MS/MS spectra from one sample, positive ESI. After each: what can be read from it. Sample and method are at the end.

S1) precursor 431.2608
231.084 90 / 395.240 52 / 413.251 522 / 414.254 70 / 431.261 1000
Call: Ion C20H40NaO8+, likely [M+Na]+ of C20H40O8; structure open. A better scan would help confirm this. Eluted at 9.8 min.
Annotated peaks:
  231.084: C8H16NaO6+
  413.251: C20H38NaO7+ (H2O lost)
  431.261: precursor

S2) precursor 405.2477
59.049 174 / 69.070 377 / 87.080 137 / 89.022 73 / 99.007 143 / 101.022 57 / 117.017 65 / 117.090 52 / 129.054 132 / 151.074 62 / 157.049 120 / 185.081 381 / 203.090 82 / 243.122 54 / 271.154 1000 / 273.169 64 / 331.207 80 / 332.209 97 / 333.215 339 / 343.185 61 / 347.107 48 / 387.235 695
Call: Ion C20H37O8+, likely [M+H]+ of C20H36O8; structure open. Eluted at 10.6 min.
Annotated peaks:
  59.049: C3H7O+
  69.070: C5H9+
  87.080: C5H11O+
  89.022: C3H5O3+
  99.007: C4H3O3+
  117.017: C4H5O4+
  129.054: C6H9O3+
  151.074: C9H11O2+
  157.049: C7H9O4+
  185.081: C9H13O4+
  243.122: C12H19O5+
  271.154: C14H23O5+
  273.169: C14H25O5+

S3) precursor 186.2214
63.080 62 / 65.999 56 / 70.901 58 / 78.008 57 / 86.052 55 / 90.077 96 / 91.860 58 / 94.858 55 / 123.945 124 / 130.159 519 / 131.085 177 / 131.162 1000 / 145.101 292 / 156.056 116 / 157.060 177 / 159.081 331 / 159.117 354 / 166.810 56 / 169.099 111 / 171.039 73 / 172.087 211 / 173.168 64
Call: The ion is C12H28N+. Some main peaks are unassigned, so the spectrum may be mixed. Eluted at 11.1 min.

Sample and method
Source given for the study: environmental samples
MS platform: Q Exactive
Preparation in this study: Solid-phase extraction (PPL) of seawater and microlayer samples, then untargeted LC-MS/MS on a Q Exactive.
Setting: seaspray mesocosm
Extract: solid-phase extraction (PPL)
Material: filter
Data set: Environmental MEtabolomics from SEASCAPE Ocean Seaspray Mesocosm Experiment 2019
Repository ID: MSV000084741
